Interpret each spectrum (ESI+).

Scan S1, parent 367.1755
> 367.1758 100 precursor
> 349.1657 73
> 243.1380 69 C16H19O2+
> 271.1328 68 C17H19O3+ (C2H8O4 lost)
> 303.1591 67 C18H23O4+ (CH2O2 + H2O lost)
> 229.1222 65 C15H17O2+
> 289.1438 64 C17H21O4+ (C2H6O3 lost)
> 331.1544 61 C19H23O5+ (2 H2O lost)
> 215.1068 59 C14H15O2+
> 173.0959 55 C12H13O+
> 157.1013 53 C12H13+
> 187.1117 52 C13H15O+
> 289.1071 52 C16H17O5+ (C3H10O2 lost)
> 201.0910 51 C13H13O2+
> 285.1487 51 C18H21O3+ (CH6O4 lost)
> 257.1170 48 C16H17O3+
> 275.1283 44 C16H19O4+ (C3H8O3 lost)
> 303.1231 44 C17H19O5+ (C2H8O2 lost)
> 349.1271 44
> 201.1272 44 C14H17O+
> 243.1011 43
> 171.1169 43 C13H15+
> 257.1535 41 C17H21O2+
> 225.1276 40 C16H17O+
> 161.0960 39 C11H13O+
> 219.1012 39 C13H15O3+
> 271.0999 39
> 183.1168 39 C14H15+
Identity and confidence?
Ion C19H27O7+, likely [M+H]+ of C19H26O7; structure open. Confidence 0.95. RT 363 s.

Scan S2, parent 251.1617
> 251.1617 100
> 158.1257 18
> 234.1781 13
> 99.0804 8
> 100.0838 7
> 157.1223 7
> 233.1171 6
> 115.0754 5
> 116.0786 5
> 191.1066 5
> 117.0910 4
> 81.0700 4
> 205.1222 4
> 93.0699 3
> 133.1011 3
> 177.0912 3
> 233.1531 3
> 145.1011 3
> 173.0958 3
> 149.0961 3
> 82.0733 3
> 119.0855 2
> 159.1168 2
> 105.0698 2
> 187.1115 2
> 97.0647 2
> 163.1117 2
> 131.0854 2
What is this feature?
Ion formula C13H24NaO3+; adduct and structure open. Another ion of the same compound would help confirm this. RT 379 s.

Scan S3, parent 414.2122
> 379.1766 100
> 89.0598 71 C4H9O2+
> 301.1432 65 C18H21O4+
> 333.1696 59 C19H25O5+ (CH7NO3 lost)
> 361.1644 57 C20H25O6+ (2 H2O + NH3 lost)
> 347.1490 54 C19H23O6+ (CH9NO2 lost)
> 319.1539 50 C18H23O5+ (C2H9NO3 lost)
> 397.1907 47
> 365.1620 44
> 329.1382 43 C19H21O5+ (CH11NO3 lost)
> 273.1487 39 C17H21O3+
> 351.1426 39
> 319.1171 37 C17H19O6+ (C3H13NO2 lost)
> 133.0861 35 C6H13O3+
> 379.1371 34
> 315.1586 32 C19H23O4+ (CH9NO4 lost)
> 259.1333 32
> 305.1388 32 C17H21O5+
> 287.1281 31 C17H19O4+
> 291.1227 30
> 351.1791 30
> 255.1385 29 C17H19O2+
> 365.1181 28
> 287.1645 27 C18H23O3+
> 241.1232 27
> 187.1119 27 C13H15O+
> 333.1325 27 C18H21O6+ (C2H11NO2 lost)
> 337.1326 26
Annotation?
Ion C20H32NO8+, likely [M+NH4]+ of C20H28O8; structure open. Confidence 0.98. RT 394 s.

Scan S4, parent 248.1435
> 248.1439 100 precursor
> 157.0885 46 C11H11N+•
> 206.0447 16
> 156.0808 13 C11H10N+ (C7H8 lost)
> 139.0753 10
> 171.1017 10
> 123.1167 10
> 115.0753 7
> 199.0960 7
> 95.0855 6 C7H11+
> 107.0855 5 C8H11+
> 81.0699 5 C6H9+
> 97.0648 5
> 123.0805 4
> 111.0806 4
> 121.1010 4 C9H13+
> 129.0908 4
> 125.0960 3
> 93.0699 3 C7H9+
> 143.0342 3
> 143.0707 3
> 230.1897 3
> 155.0699 3
> 109.0283 2
> 85.0649 2
> 231.1213 2
> 231.1573 2
> 145.1011 2 C11H13+
What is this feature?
Best ion formula, uncertain: C18H18N+. Confidence 0.57. RT 398 s.

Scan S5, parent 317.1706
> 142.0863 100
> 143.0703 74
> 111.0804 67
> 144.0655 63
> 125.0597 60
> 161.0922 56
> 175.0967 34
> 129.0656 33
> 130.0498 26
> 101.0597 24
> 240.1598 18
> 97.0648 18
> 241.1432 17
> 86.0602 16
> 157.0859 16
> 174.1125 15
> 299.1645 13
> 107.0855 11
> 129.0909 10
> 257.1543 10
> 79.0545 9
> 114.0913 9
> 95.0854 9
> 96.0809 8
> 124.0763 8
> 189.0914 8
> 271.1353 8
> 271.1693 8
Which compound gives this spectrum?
Ranked ion formulas (unconfirmed): C14H25N2O6+ (94% of fragment height). If right, neutral C14H24N2O6, [M+H]+. If C14H25N2O6+: fragment formulas: 241.1432 C13H21O4+, 240.1598 C13H22NO3+, 189.0914 C12H13O2+, 175.0967 C8H15O4+, 174.1125 C8H16NO3+, 161.0922 C6H13N2O3+, 157.0859 C8H13O3+, 144.0655 C6H10NO3+, 143.0703 C7H11O3+, 142.0863 C7H12NO2+, 130.0498 C5H8NO3+, 129.0909 C7H13O2+, 129.0656 C5H9N2O2+, 125.0597 C7H9O2+, 124.0763 C7H10NO+, 114.0913 C6H12NO+, 111.0804 C7H11O+, 107.0855 C8H11+, 101.0597 C5H9O2+, 97.0648 C6H9O+, 96.0809 C6H10N+, 95.0854 C7H11+, 86.0602 C4H8NO+, 79.0545 C6H7+. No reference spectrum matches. RT 400 s.

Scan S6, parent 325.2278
> 86.0965 100 C5H12N+
> 91.0543 62 C7H7+
> 325.2274 47 precursor
> 233.1653 43 C14H21N2O+ (C7H8 lost)
> 84.0809 17 C5H10N+
> 233.1174 5
> 247.1327 5
> 307.1536 4
> 261.1483 4
> 187.1116 3
> 177.0908 3
> 275.1274 3
> 229.1228 3
> 201.1274 3
> 159.1169 3
> 289.1434 3
> 205.1218 3
> 219.1372 3
> 107.0853 3
> 119.0856 3
> 145.1010 3
> 159.0805 3
> 173.0964 2
> 205.0863 2
> 109.0648 2
> 191.1074 2
> 265.1432 2
> 123.0802 2
What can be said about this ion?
[M]+ of C21H29N2O; probably Denatonium, CC[N+](CC)(CC(=O)Nc1c(C)cccc1C)Cc1ccccc1 or a near isomer. Confidence 0.80. RT 410 s.
Structure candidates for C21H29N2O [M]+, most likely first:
Denatonium, CC[N+](CC)(CC(=O)Nc1c(C)cccc1C)Cc1ccccc1 (46%)
not listed (54%)

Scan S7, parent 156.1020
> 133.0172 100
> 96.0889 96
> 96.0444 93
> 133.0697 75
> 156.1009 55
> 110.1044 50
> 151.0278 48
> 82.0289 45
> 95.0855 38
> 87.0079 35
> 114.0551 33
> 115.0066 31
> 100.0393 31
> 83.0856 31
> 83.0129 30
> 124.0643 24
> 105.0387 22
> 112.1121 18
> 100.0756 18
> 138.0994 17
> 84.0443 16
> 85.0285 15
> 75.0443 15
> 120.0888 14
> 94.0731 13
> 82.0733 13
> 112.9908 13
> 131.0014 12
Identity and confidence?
Ion C8H14NO2+, likely [M+H]+ of C8H13NO2; structure open. RT 412 s.

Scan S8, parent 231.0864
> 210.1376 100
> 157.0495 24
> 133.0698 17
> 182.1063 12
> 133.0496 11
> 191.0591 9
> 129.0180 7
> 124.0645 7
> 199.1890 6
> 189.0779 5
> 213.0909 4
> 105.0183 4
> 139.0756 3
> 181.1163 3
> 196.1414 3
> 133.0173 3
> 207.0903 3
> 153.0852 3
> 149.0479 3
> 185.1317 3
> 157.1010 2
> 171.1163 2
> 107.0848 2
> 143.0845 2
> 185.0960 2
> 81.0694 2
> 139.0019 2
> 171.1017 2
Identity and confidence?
Ion formula C10H15O6+; adduct and structure open. This scan alone may not settle the call. RT 414 s.

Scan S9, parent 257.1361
> 257.1360 100 precursor
> 207.1380 11
> 99.0440 5 C5H7O2+
> 189.1273 4
> 135.0804 3 C9H11O+
> 179.1067 2 C11H15O2+ (H7NaO3 lost)
> 137.0962 2 C9H13O+
> 107.0855 2 C8H11+
> 149.0961 2 C10H13O+
> 197.1173 2 C11H17O3+ (H5NaO2 lost)
> 95.0855 2 C7H11+
> 147.1167 2
> 119.0855 1 C9H11+
> 123.0805 1 C8H11O+
> 207.1051 1
> 165.0910 1 C10H13O2+ (CH9NaO3 lost)
> 239.0702 1
> 161.0959 1 C11H13O+ (H9NaO4 lost)
> 225.1125 1
> 109.1011 1 C8H13+
> 161.1326 1
> 105.0697 1 C8H9+
> 133.1013 1 C10H13+
> 93.0698 1 C7H9+
> 171.1170 1
> 125.0962 1 C8H13O+
> 239.1264 1
> 147.0804 1 C10H11O+
Which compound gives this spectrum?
Ion C11H22NaO5+, likely [M+Na]+ of C11H22O5; structure open. Another ion of the same compound would help confirm this. Confidence 0.89. RT 424 s.

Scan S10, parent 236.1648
> 236.1648 100 precursor
> 208.1696 38 C13H22NO+ (CO lost)
> 161.0960 9 C11H13O+ (C3H9NO lost)
> 134.0963 8 C9H12N+
> 180.1381 6 C11H18NO+ (C3H4O lost)
> 190.1582 6 C13H20N+ (CH2O2 lost)
> 159.0807 4 C11H11O+ (C3H11NO lost)
> 195.1148 4
> 148.1115 4 C10H14N+ (C4H8O2 lost)
> 204.1023 3
> 149.1325 3 C11H17+ (C3H5NO2 lost)
> 107.0854 3 C8H11+
> 109.1011 2 C8H13+
> 176.1066 2 C11H14NO+ (C3H8O lost)
> 95.0855 2 C7H11+
> 81.0700 2 C6H9+
> 219.1015 2
> 176.0710 2
> 161.0595 1
> 218.1241 1
> 218.1907 1
> 100.0758 1
> 135.1165 1
> 109.0648 1
> 160.1206 1
> 121.1011 1
> 87.0443 1
> 131.0854 1
Identity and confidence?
Ion C14H22NO2+, likely [M+H]+ of C14H21NO2; structure open. Confidence 0.71. RT 437 s.

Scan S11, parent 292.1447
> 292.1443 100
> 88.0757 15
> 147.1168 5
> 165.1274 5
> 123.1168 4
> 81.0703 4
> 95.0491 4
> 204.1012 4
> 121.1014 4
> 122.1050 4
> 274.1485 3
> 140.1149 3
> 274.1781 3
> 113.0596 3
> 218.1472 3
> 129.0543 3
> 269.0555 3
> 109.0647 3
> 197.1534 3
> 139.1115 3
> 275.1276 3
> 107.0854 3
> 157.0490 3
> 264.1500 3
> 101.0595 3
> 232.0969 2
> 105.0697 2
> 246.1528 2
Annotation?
Precursor loses CO to 264.1500. Small ions: 165.1274 C11H17O+, 147.1168 C11H15+, 139.1115 C9H15O+, 123.1168 C9H15+, 121.1014 C9H13+, 109.0647 C7H9O+, 107.0854 C8H11+, 105.0697 C8H9+, 95.0491 C6H7O+, 88.0757 C4H10NO+, 81.0703 C6H9+. No formula scored well. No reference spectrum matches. RT 437 s.

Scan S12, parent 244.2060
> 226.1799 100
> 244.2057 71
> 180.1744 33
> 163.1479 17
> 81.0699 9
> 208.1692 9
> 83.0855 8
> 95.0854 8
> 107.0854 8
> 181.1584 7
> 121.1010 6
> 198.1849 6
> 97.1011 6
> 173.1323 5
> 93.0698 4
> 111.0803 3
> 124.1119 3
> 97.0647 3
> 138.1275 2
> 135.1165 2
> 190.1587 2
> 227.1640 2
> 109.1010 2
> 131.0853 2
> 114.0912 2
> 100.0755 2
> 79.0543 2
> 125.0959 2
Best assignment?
Small ions: 173.1323 C13H17+, 163.1479 C12H19+, 121.1010 C9H13+, 107.0854 C8H11+, 97.1011 C7H13+, 95.0854 C7H11+, 83.0855 C6H11+, 81.0699 C6H9+. No formula scored well. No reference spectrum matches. RT 444 s.

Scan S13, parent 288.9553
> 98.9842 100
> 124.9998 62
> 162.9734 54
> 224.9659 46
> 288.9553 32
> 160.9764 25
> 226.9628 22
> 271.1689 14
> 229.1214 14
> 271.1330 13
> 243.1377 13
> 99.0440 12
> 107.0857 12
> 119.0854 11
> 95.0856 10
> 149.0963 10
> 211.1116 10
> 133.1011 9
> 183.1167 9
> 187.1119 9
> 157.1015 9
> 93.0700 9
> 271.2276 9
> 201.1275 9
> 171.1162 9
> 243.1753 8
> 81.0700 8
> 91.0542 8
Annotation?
Small ions: 81.0700 C6H9+. No formula scored well. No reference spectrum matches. RT 446 s.

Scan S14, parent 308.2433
> 117.0910 100 C6H13O2+
> 291.2164 43 C15H31O5+ (NH3 lost)
> 157.1223 42 C9H17O2+
> 175.1329 31 C9H19O3+
> 99.0804 27 C6H11O+
> 115.0753 26 C6H11O2+
> 101.0597 24 C5H9O2+
> 291.1592 15
> 81.0699 12 C6H9+
> 273.1486 9
> 290.1851 8
> 101.0961 8 C6H13O+
> 129.0542 8 C6H9O3+
> 107.0857 8 C8H11+
> 219.1017 7
> 141.0544 6 C7H9O3+
> 99.0441 6 C5H7O2+
> 276.1258 6
> 97.0649 6 C6H9O+
> 291.1237 5
> 157.1013 5 C12H13+
> 121.1013 5 C9H13+
> 119.0856 5 C9H11+
> 233.1749 5 C12H25O4+ (C3H9NO lost)
> 185.1324 5
> 245.1531 5
> 161.0962 5 C11H13O+
> 123.0804 5 C8H11O+
What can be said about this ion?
Ion C15H34NO5+, likely [M+NH4]+ of C15H30O5; structure open. Confidence 0.83. RT 449 s.

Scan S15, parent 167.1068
> 84.9598 100
> 167.1066 48 precursor
> 121.1011 45 C9H13+ (CH2O2 lost)
> 107.0855 45 C8H11+ (C2H4O2 lost)
> 149.0961 36 C10H13O+ (H2O lost)
> 109.0648 31 C7H9O+ (C3H6O lost)
> 93.0699 19 C7H9+ (C3H6O2 lost)
> 102.9702 18
> 81.0700 15 C6H9+ (C4H6O2 lost)
> 123.1167 15 C9H15+ (CO2 lost)
> 139.1117 12 C9H15O+ (CO lost)
> 79.0544 10 C6H7+ (C4H8O2 lost)
> 131.0855 8 C10H11+ (2 H2O lost)
> 95.0855 7 C7H11+ (C3H4O2 lost)
> 125.0962 6 C8H13O+ (C2H2O lost)
> 149.0597 6
> 120.9808 5
> 143.9968 5
> 105.0698 4 C8H9+ (C2H6O2 lost)
> 125.9863 4
> 97.0647 4
> 149.1321 4
> 91.0541 4
> 109.1010 4
> 125.0598 3
> 95.0491 3
> 111.0440 2
> 123.0804 2
Best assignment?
Ion formula C10H15O2+; adduct and structure open. Confidence 1.00. RT 457 s.

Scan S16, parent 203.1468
> 203.1462 100 precursor
> 77.0058 34 C2H5OS+
> 97.1012 26 C7H13+
> 83.0856 22 C6H11+
> 185.0960 16
> 91.0212 14 C3H7OS+
> 107.0855 10 C8H11+ (C3H12OS lost)
> 95.0855 6 C7H11+
> 131.0854 6
> 175.0754 6
> 105.0371 5 C4H9OS+ (C7H14 lost)
> 161.0961 5
> 85.1013 4 C6H13+
> 157.1012 4
> 81.0700 4 C6H9+
> 105.0698 4
> 143.0854 4
> 149.0960 3
> 79.0544 3 C6H7+
> 109.0647 3
> 111.1169 3 C8H15+ (C3H8OS lost)
> 121.1010 3 C9H13+ (C2H10OS lost)
> 175.1114 3
> 91.0542 3
> 133.0674 3 C6H13OS+ (C5H10 lost)
> 119.0855 3
> 159.1169 3
> 129.0699 2
Identity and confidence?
Ion C11H23OS+, likely [M+H]+ of C11H22OS; structure open. Confidence 0.71. RT 463 s.

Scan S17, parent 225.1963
> 180.1747 100 C12H22N+ (CH3NO lost)
> 109.1012 67 C8H13+
> 147.1168 55 C11H15+ (C2H10N2O lost)
> 143.0258 50
> 193.1223 46
> 165.1273 37 C11H17O+ (C2H8N2 lost)
> 189.1274 33
> 207.1379 27
> 165.0910 26
> 171.1169 23
> 95.0855 23 C7H11+
> 119.0855 22 C9H11+
> 81.0701 21 C6H9+
> 107.0855 21 C8H11+
> 121.1011 21 C9H13+
> 169.0415 19
> 93.0699 18 C7H9+
> 147.0804 18
> 105.0699 17 C8H9+
> 123.0804 17 C8H11O+
> 161.1324 15 C12H17+ (CH8N2O lost)
> 124.1121 14 C8H14N+
> 149.0961 13
> 109.0649 13 C7H9O+
> 133.1011 12 C10H13+ (C3H12N2O lost)
> 208.1694 11 C13H22NO+ (NH3 lost)
> 151.1118 11 C10H15O+ (C3H10N2 lost)
> 163.1481 10 C12H19+ (CH6N2O lost)
Identity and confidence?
Ion formula C13H25N2O+; adduct and structure open. This scan alone may not settle the call. Confidence 0.96. RT 496 s.

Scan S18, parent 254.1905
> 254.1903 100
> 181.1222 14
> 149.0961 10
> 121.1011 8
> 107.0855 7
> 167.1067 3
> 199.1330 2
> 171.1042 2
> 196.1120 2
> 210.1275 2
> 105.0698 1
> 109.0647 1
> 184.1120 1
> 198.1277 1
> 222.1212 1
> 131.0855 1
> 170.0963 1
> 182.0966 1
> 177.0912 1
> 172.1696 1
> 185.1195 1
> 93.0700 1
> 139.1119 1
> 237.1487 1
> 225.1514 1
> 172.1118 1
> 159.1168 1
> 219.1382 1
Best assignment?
Small ions: 170.0963 C12H12N+, 131.0855 C10H11+, 121.1011 C9H13+, 107.0855 C8H11+, 105.0698 C8H9+, 93.0700 C7H9+. No formula scored well. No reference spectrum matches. RT 505 s.

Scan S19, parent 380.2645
> 129.1274 100 C8H17O+
> 111.1169 90 C8H15+
> 163.1329 61 C8H19O3+
> 89.0598 59 C4H9O2+
> 173.0810 49 C8H13O4+
> 111.0441 46 C6H7O2+
> 129.0547 37 C6H9O3+
> 101.0598 34 C5H9O2+
> 155.0704 33 C8H11O3+
> 145.1223 27 C8H17O2+
> 75.0443 24 C3H7O2+
> 147.0652 23 C6H11O4+
> 245.1380 20
> 199.1689 17 C12H23O2+
> 201.1115 15 C10H17O4+
> 107.0704 14 C4H11O3+
> 345.1693 12
> 363.1798 11
> 217.1799 11 C12H25O3+
> 217.1067 11
> 255.1585 10
> 83.0494 9 C5H7O+
> 285.1481 8
> 273.1693 8
> 303.1576 6
> 119.0852 6 C9H11+
> 87.0442 6 C4H7O2+
> 157.0861 5 C8H13O3+
Best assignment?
Tentatively 6-[2-[2-(2-hexoxyethoxy)ethoxy]ethoxy]-6-oxohexanoic acid, CCCCCCOCCOCCOCCOC(=O)CCCCC(=O)O or a related isomer (C18H34O7, [M+NH4]+). Confidence 0.51. RT 511 s.

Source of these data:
Source given for the study: environmental samples
Acquired on: Q Exactive
Preparation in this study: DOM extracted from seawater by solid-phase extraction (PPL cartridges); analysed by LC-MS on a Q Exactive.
Sample: extract: solid-phase extraction (PPL); method: Q Exactive LC-MS; setting: coral reef; material: coral reef seawater dissolved organic matter
Title: DOM - Curacao Coral Reef
Repository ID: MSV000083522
